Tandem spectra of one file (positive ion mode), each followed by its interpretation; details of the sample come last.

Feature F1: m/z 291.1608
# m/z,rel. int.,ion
234.1251,31,C14H18O3+•
219.1001,32,C13H15O3+
205.0868,26,C12H13O3+
173.0932,44,
171.0672,37,
153.0555,33,C8H9O3+
137.0937,28,
134.1088,57,C10H14+•
134.0848,20,
101.0237,100,C4H5O3+
Which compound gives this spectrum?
Best ion formula, uncertain: C17H23O4+. Retention time: 201 s.

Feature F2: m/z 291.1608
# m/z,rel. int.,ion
147.0793,28,C10H11O+
145.0621,23,
141.0669,29,
140.0740,22,
133.1001,34,C10H13+
128.0625,40,C10H8+•
111.0442,100,C6H7O2+
109.0999,37,C8H13+
109.0633,33,
105.0667,26,
Annotation?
Ion formula C17H23O4+; adduct and structure open. Retention time: 201 s.
Ranked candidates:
- 0.30 Inulicin, C=C1C(=O)OC2CC(C)=C(C(C)CCCOC(C)=O)C(O)C12 as [M+H-H2O]+
- 0.03 C=C1C(=O)OC2C1CCC(C)(OC(C)=O)C1CCC(=C)C21 as [M+H]+
- 0.67 other

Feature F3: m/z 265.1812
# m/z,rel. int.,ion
265.1803,19,C16H25O3+ precursor
207.1381,10,C13H19O2+
189.1222,5,
179.1060,37,C11H15O2+
161.1260,16,
149.1279,28,
127.1111,32,C8H15O+
126.0667,5,
125.0595,100,C7H9O2+
111.0414,6,
What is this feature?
Best ion formula, uncertain: C16H25O3+. Retention time: 208 s.

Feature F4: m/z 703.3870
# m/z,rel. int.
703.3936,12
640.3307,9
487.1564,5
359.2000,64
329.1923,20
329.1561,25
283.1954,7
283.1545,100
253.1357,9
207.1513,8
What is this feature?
Ranked ion formulas (unconfirmed): C46H53ClFN2O+ (92% of fragment height). If right, neutral C46H52ClFN2O, [M+H]+. Assuming C46H53ClFN2O+: fragments: 640.3307 C44H47ClNO+, 487.1564 C32H24ClN2O+, 283.1954 C13H29ClFN2O+, 283.1545 C15H24ClN2O+, 253.1357 C15H22ClO+, 207.1513 C11H24ClO+. Retention time: 225 s.

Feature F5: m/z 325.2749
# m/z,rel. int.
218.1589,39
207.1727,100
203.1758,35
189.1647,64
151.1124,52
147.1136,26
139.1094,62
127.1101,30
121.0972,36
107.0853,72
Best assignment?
C20H37O3+; most likely C20H36O3 as [M+H]+. No structure assigned. Some main peaks are unassigned, so the spectrum may be mixed. Retention time: 252 s.

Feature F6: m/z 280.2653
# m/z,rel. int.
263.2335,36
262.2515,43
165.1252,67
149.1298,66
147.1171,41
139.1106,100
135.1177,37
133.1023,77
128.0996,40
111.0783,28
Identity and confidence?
C18H34NO+; most likely C18H33NO as [M+H]+. No structure assigned. Retention time: 296 s.

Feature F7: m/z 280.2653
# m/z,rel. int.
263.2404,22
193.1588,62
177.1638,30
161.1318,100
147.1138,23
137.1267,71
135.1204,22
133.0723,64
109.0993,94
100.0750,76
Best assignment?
Best ion formula, uncertain: C18H34NO+. Some main peaks are unassigned, so the spectrum may be mixed. Retention time: 299 s.

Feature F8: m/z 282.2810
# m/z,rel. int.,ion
282.2804,100,C18H36NO+ precursor
265.2554,10,
247.2424,14,C18H31+
153.1284,7,
151.1488,11,C11H19+
135.1175,10,C10H15+
128.1077,11,C7H14NO+
125.1328,8,C9H17+
121.1017,8,C9H13+
111.1160,6,C8H15+
What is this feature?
C18H36NO+; most likely C18H35NO as [M+H]+. No structure assigned. Retention time: 312 s.

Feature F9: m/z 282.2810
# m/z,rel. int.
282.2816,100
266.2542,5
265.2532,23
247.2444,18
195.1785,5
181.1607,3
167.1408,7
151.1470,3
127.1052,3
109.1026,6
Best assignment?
Mass differences fit NH3 to 265.2532. Retention time: 314 s.

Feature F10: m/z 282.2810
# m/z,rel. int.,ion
282.2803,24,C18H36NO+ precursor
195.1721,47,
139.1107,26,C9H15O+
135.1282,22,
135.1169,32,C10H15+
123.1178,24,
121.1004,43,C9H13+
114.0905,21,C6H12NO+
111.0787,28,
109.1015,100,C8H13+
Identity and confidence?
C18H36NO+; most likely C18H35NO as [M+H]+. No structure assigned. Retention time: 314 s.

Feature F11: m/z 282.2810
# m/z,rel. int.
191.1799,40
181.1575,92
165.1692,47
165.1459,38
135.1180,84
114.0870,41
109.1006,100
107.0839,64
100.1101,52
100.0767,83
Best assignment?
C18H36NO+; most likely C18H35NO as [M+H]+. No structure assigned. Some main peaks are unassigned, so the spectrum may be mixed. Retention time: 315 s.

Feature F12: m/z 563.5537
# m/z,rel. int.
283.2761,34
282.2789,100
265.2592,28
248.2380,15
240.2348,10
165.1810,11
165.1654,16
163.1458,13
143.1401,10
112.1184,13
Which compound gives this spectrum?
Ion formula C36H71N2O2+; adduct and structure open. This scan alone may not settle the call. Retention time: 317 s.

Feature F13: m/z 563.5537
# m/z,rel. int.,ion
282.2828,43,
240.2673,55,C16H34N+
226.2102,33,
167.1407,65,
142.1222,55,C8H16NO+
121.1014,100,C9H13+
111.1185,49,
107.0842,31,C8H11+
101.0718,40,C4H9N2O+
100.0760,38,C5H10NO+
What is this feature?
Ion formula C36H71N2O2+; adduct and structure open. This scan alone may not settle the call. Retention time: 317 s.

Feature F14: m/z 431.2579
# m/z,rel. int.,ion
352.6791,6,
274.2704,3,
259.1352,30,
119.0485,13,C8H7O+
109.0920,13,
109.0644,100,C7H9O+
105.0880,13,
105.0691,48,C8H9+
What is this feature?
Best ion formula, uncertain: C22H40O6P+. This scan alone may not settle the call. Retention time: 324 s.
Ranked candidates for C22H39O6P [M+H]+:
- 0.30 Salinipostin H, CCCCCCCCCCCCCOP1(=O)OCC2COC(=O)C2=C(CCC)O1
- 0.70 other

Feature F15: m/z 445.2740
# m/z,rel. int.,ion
263.1360,4,
263.0687,100,C10H16O6P+
221.0234,6,
179.0057,6,
166.0971,5,
165.0916,18,C10H13O2+
137.0896,5,
124.0883,5,
119.0862,12,C9H11+
Annotation?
Best ion formula, uncertain: C23H42O6P+. Retention time: 328 s.
Ranked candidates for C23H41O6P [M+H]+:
- 0.16 Salinipostin C, CCCCCCCCCCCCCOP1(=O)OCC2COC(=O)C2=C(CCCC)O1
- 0.15 Salinipostin E, CCCCCCCCCCCCCOP1(=O)OCC2COC(=O)C2=C(CC(C)C)O1
- 0.69 other

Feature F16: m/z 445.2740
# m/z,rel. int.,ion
264.0493,9,
263.0687,100,C10H16O6P+
263.0301,6,
249.0543,44,
165.0899,49,C10H13O2+
138.0980,11,
123.0756,20,
Which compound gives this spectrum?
[M+H]+ of C23H41O6P; a weak lead is Salinipostin E, CCCCCCCCCCCCCOP1(=O)OCC2COC(=O)C2=C(CC(C)C)O1 or something close to it. This scan alone may not settle the call. Retention time: 330 s.
Ranked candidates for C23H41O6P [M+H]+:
- 0.17 Salinipostin C, CCCCCCCCCCCCCOP1(=O)OCC2COC(=O)C2=C(CCCC)O1
- 0.17 Salinipostin E, CCCCCCCCCCCCCOP1(=O)OCC2COC(=O)C2=C(CC(C)C)O1
- 0.66 other

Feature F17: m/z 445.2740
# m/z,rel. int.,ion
263.3105,26,
263.0669,60,C10H16O6P+
165.0910,100,C10H13O2+
151.0729,12,
147.0793,37,C10H11O+
137.1046,29,
137.0553,14,
Best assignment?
C23H42O6P+; most likely C23H41O6P as [M+H]+. No structure assigned. Likely class: Lactones. Retention time: 330 s.
Ranked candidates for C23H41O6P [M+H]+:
- 0.25 Salinipostin C, CCCCCCCCCCCCCOP1(=O)OCC2COC(=O)C2=C(CCCC)O1
- 0.20 Salinipostin E, CCCCCCCCCCCCCOP1(=O)OCC2COC(=O)C2=C(CC(C)C)O1
- 0.55 other

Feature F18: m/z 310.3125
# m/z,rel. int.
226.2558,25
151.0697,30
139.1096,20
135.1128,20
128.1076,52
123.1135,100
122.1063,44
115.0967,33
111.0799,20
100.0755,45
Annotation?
Best ion formula, uncertain: C20H40NO+. This scan alone may not settle the call. Some main peaks are unassigned, so the spectrum may be mixed. Retention time: 339 s.

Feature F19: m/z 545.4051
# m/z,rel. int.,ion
513.3780,11,C25H49N6O5+
483.3804,12,C25H49N5O4+•
437.3239,13,C24H43N3O4+•
329.2055,10,C16H29N2O5+
329.1873,19,
283.1512,47,C11H19N6O3+
253.1371,27,
207.0992,100,C8H11N6O+
205.9923,10,
177.0900,36,C11H13O2+
What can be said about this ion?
C26H53N6O6+; most likely C26H52N6O6 as [M+H]+. No structure assigned. Retention time: 349 s.
Ranked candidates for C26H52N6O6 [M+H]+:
- 0.22 CCCCCCCCCCCCOCN(COC)c1nc(N(COC)COC)nc(N(COC)COC)n1 (in silico)
- 0.78 other

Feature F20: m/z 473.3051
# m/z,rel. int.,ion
443.9919,5,
419.7408,6,
386.4720,4,
313.8264,8,
284.8647,4,
249.0664,15,C13H14O3P+
147.0771,23,
123.0419,5,
119.1103,10,
119.0841,100,C9H11+
Annotation?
C25H46O6P+; most likely C25H45O6P as [M+H]+. No structure assigned. This scan alone may not settle the call. Retention time: 356 s.
Ranked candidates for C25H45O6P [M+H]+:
- 0.34 Salinipostin A, CCCCCCCCCCCCCCCOP1(=O)OCC2COC(=O)C2=C(CCCC)O1
- 0.66 other

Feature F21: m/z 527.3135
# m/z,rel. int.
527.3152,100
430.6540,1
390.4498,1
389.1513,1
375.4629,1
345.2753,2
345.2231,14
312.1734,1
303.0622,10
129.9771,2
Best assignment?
Ranked ion formulas (unconfirmed): C30H43N2O6+ (72% of fragment height). Retention time: 361 s.

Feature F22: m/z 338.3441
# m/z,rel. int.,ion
338.3428,100,C22H44NO+ precursor
321.3158,24,C22H41O+
303.3057,15,C22H39+
254.2484,7,C16H32NO+
219.2066,6,
137.1311,7,C10H17+
125.1321,6,C9H17+
111.1165,6,C8H15+
111.0812,10,C7H11O+
109.1004,6,C8H13+
Best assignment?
Tentatively the lipid FA 22:1 amide (C22H43NO, [M+H]+). Retention time: 367 s.

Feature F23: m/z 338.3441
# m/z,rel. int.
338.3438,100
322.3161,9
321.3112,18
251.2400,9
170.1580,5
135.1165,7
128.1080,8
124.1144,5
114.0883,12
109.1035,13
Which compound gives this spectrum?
Ion formula C22H44NO+; adduct and structure open. Retention time: 369 s.

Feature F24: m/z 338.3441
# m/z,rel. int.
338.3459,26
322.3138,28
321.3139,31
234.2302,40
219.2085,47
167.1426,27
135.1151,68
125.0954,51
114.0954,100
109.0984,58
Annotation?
Ion formula C22H44NO+; adduct and structure open. This scan alone may not settle the call. Some main peaks are unassigned, so the spectrum may be mixed. Retention time: 369 s.

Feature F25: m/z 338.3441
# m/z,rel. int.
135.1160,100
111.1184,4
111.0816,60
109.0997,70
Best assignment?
Ion formula C22H44NO+; adduct and structure open. This scan alone may not settle the call. Retention time: 369 s.

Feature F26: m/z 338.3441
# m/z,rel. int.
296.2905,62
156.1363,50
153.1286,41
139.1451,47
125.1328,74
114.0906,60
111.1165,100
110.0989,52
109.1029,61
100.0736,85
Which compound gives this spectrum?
Best ion formula, uncertain: C22H44NO+. Some main peaks are unassigned, so the spectrum may be mixed. Retention time: 370 s.

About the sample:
Organism: Salinispora mooreana
Instrument: 6520 Quadrupole Time-of-Flight LC/MS
Strain: CNY_646
Time: day 12
Extract: ethyl acetate
Setting: isolation site: Red sea
Medium: A1 medium
Dataset: Salinispora chemotyping project
